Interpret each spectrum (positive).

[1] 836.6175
146.983/100 (C2H5NaO4P+)
184.074/20
265.254/2
293.286/2
467.256/5 (C23H41NaO6P+)
631.570/44 (C41H75O4+)
652.595/4
653.552/78
777.545/25 (C43H79NaO8P+ loss of C3H9N)
836.620/10 (C46H88NNaO8P+ precursor)
Annotation: C46H88NNaO8P+; most likely C46H88NO8P as [M+Na]+. No structure assigned. Likely class: Glycerophospholipids. This scan alone may not settle the call. Estimated probability 0.80. RT = 22.4 min

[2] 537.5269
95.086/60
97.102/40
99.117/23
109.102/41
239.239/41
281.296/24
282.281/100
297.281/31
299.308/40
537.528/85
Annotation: By mass alone: 109.102 C8H13+, 99.117 C7H15+, 97.102 C7H13+, 95.086 C7H11+. RT = 22.7 min

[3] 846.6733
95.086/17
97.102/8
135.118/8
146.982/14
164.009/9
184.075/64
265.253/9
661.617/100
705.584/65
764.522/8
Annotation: By mass alone: 135.118 C10H15+, 97.102 C7H13+, 95.086 C7H11+. RT = 22.4 min

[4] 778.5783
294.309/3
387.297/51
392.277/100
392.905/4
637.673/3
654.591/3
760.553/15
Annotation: The ion is C45H81NO7P+. This scan alone may not settle the call. RT = 22.2 min

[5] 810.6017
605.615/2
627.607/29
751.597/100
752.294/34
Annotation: The ion is C44H86NNaO8P+. This scan alone may not settle the call. RT = 22.2 min

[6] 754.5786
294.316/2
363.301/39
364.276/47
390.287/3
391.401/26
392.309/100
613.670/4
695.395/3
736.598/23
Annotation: Tentative composition C43H81NO7P+. This scan alone may not settle the call. Estimated probability 0.76. RT = 22.8 min

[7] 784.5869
95.086/2
146.983/100 (C2H5NaO4P+)
184.075/5
239.239/2
441.241/5 (C21H39NaO6P+)
579.539/45 (C37H71O4+)
601.521/46
725.514/16 (C39H75NaO8P+ loss of C3H9N)
784.589/6 (C42H84NNaO8P+ precursor)
Annotation: Tentative composition C42H84NNaO8P+. Likely class: Glycerophospholipids. Estimated probability 0.63. RT = 22.1 min

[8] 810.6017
146.983/100 (C2H5NaO4P+)
184.075/3
441.240/2
467.256/2
605.555/46 (C39H73O4+)
627.537/67
751.530/26 (C41H77NaO8P+ loss of C3H9N)
810.604/11 (C44H86NNaO8P+ precursor)
Annotation: The ion is C44H86NNaO8P+. This scan alone may not settle the call. Estimated probability 0.92. RT = 22.2 min

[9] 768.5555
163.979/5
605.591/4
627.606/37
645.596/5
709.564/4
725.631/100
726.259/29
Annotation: The ion is C41H80NNaO8P+. This scan alone may not settle the call. Much of the strong signal is not assigned to this ion. RT = 22.5 min

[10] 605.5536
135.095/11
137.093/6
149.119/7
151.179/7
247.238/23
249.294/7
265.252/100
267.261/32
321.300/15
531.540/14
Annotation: Tentative composition C39H73O4+. RT = 22.5 min

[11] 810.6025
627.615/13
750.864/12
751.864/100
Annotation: Tentative composition C44H86NNaO8P+. This scan alone may not settle the call. Much of the strong signal is not assigned to this ion. RT = 22.5 min

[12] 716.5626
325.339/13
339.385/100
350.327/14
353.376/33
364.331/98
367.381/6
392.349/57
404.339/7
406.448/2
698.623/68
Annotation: Tentative composition C40H79NO7P+. This scan alone may not settle the call. RT = 22.6 min

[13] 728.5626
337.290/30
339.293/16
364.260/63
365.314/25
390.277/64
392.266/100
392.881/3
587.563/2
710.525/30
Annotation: Tentative composition C41H79NO7P+. RT = 22.2 min

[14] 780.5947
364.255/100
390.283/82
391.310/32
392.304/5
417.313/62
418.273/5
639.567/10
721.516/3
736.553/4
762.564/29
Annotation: C45H83NO7P+; most likely C45H82NO7P as [M+H]+. No structure assigned. RT = 22.7 min

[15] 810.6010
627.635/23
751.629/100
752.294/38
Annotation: Tentative composition C44H86NNaO8P+. This scan alone may not settle the call. RT = 22.3 min

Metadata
Organism or sample type: Homo sapiens
Acquired on: LTQ Orbitrap Velos
Strain: HEK293T
Time: 48 h
Material: cells
Study: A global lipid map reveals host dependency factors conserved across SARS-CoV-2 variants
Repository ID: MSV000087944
